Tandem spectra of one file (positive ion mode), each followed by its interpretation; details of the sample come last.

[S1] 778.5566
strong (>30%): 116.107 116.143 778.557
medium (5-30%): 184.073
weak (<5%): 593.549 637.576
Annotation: Not annotated. The spectrum may be mixed. tR 448 s. CE 21.

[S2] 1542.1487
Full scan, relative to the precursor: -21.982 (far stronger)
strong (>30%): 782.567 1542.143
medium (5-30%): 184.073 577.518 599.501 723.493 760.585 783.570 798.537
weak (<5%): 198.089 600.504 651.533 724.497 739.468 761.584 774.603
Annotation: Ion formula C84H164N2NaO16P2+; adduct and structure open. This ion alone may not settle the call. tR 453 s. CE 21.

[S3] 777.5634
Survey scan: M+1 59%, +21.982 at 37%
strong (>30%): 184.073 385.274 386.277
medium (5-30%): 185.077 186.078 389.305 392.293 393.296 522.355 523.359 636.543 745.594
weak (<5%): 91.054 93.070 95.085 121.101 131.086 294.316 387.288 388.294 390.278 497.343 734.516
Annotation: Ion formula C45H79NO7P+; adduct and structure open. Likely class: Glycerophospholipids. The selected precursor is its M+1 isotope peak. tR 470 s. CE 21.

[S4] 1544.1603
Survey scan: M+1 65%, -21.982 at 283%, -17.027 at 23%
strong (>30%): 184.073 [C5H15NO4P+] 1544.159 [precursor]
medium (5-30%): 760.585 782.567 783.570 784.583
weak (<5%): 198.089 599.501 600.504 723.493 724.496 761.588
Annotation: Ion formula probably C86H165N2O16P2+. tR 451 s. CE 21.

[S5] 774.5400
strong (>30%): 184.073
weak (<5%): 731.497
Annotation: Ion formula probably C43H78NNaO7P+. This ion alone may not settle the call. The spectrum may be mixed. tR 468 s. CE 21.

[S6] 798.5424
strong (>30%): 184.073
medium (5-30%): 739.467 [C39H73KO8P+ loss of C3H9N] 798.530
weak (<5%): 86.096 162.956 [C2H5KO4P+]
Annotation: C42H82KNO8P+; most likely C42H82NO8P as [M+K]+. No structure assigned. Likely class: Glycerophospholipids. The spectrum may be mixed. tR 460 s. CE 21.

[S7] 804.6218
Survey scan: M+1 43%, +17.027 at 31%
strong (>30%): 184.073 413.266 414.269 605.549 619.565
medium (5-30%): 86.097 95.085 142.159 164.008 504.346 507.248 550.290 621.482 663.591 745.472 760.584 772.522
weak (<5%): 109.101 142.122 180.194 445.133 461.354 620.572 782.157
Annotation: Not annotated. tR 454 s. CE 21.

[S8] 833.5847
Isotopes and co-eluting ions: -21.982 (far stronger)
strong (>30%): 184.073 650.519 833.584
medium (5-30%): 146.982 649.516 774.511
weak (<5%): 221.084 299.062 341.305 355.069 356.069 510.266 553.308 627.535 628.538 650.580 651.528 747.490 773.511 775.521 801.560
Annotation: Likely the lipid PC 38:4 (C46H84NO8P, [M+Na]+). The selected precursor is its M+1 isotope peak. tR 466 s. CE 21.

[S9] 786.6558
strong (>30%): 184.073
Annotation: Likely the lipid SM 40:2;O2 (C45H89N2O6P, [M+H]+). The selected precursor is its M+1 isotope peak. The spectrum may be mixed. tR 473 s. CE 21.

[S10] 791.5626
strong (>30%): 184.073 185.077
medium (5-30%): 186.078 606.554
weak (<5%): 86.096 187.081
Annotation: Likely the lipid PC 34:2;O2 (C42H80NO10P, [M+H]+). The selected precursor is its M+1 isotope peak. The spectrum may be mixed. tR 487 s. CE 21.

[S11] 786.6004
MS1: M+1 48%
strong (>30%): 184.073 [C5H15NO4P+] 786.600 [precursor]
Annotation: Ion formula C44H85NO8P+; adduct and structure open. Likely class: Glycerophospholipids. tR 468 s. CE 21.

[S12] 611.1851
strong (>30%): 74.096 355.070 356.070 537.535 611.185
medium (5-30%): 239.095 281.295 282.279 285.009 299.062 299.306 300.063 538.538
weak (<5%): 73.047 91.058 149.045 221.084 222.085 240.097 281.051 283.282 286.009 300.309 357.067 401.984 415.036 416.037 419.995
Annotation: No annotation. The spectrum may be mixed. tR 464 s. CE 21.

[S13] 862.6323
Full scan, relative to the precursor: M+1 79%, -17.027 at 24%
strong (>30%): 184.073 [C5H15NO4P+] 862.632 [precursor]
Annotation: C50H89NO8P+; most likely C50H88NO8P as [M+H]+. No structure assigned. Likely class: Glycerophospholipids. tR 474 s. CE 21.

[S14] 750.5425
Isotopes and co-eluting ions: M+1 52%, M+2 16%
strong (>30%): 88.112 [C5H14N+] 361.274 [C23H37O3+] 750.544 [precursor]
medium (5-30%): 364.261 [C18H39NO4P+] 387.289 [C25H39O3+] 390.277 [C20H41NO4P+] 609.524 [C41H69O3+ loss of C2H8NO4P]
weak (<5%): 79.054 81.070 [C6H9+] 91.054 93.070 95.086 [C7H11+] 105.070 [C8H9+] 107.086 109.101 [C8H13+] 117.070 119.085 [C9H11+] 121.101 129.055 131.085 133.101 149.133 173.133 184.074 [C5H15NO4P+] 203.180 [C15H23+] 269.226 [C20H29+] 292.300 [C20H38N+] 484.282
Annotation: Likely the lipid PE O-38:6 (C43H76NO7P, [M+H]+). tR 450 s. CE 21.

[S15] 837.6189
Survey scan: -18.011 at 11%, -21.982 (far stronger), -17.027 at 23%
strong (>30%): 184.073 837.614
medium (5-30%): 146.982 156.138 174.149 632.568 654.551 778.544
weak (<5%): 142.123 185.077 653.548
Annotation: Likely the lipid PC 40:5 (C48H86NO8P, [M+H]+). The selected precursor is its M+1 isotope peak. tR 489 s. CE 21.

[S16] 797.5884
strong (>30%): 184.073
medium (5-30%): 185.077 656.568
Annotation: Ion formula C45H83NO8P+; adduct and structure open. Likely class: Glycerophospholipids. The selected precursor is its M+1 isotope peak. The spectrum may be mixed. tR 484 s. CE 21.

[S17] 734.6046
strong (>30%): 184.073 [C5H15NO4P+]
weak (<5%): 185.077
Annotation: Likely the lipid PC O-33:0 (C41H84NO7P, [M+H]+). The spectrum may be mixed. tR 484 s. CE 21.

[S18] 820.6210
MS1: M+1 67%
strong (>30%): 184.073 [C5H15NO4P+] 820.623 [precursor]
medium (5-30%): 679.564
Annotation: C48H87NO7P+; most likely C48H86NO7P as [M+H]+. No structure assigned. Likely class: Glycerophospholipids. tR 475 s. CE 21.

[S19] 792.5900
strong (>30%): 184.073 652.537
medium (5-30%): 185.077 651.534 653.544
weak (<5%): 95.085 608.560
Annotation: Ion formula probably C46H83NO7P+. The spectrum may be mixed. tR 452 s. CE 21.

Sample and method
Species: Homo sapiens; human cytomegalovirus
Mass spectrometer: Thermo Orbitrap Exploris 240
Study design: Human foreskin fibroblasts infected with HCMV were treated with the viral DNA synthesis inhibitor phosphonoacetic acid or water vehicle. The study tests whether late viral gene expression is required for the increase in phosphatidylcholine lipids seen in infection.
Method: positive mode, reversed phase C18
Time: 72 hours post infection
Dose: 100 ug/mL
Treatment: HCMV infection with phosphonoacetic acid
Material: cultured primary fibroblast cells
Strain: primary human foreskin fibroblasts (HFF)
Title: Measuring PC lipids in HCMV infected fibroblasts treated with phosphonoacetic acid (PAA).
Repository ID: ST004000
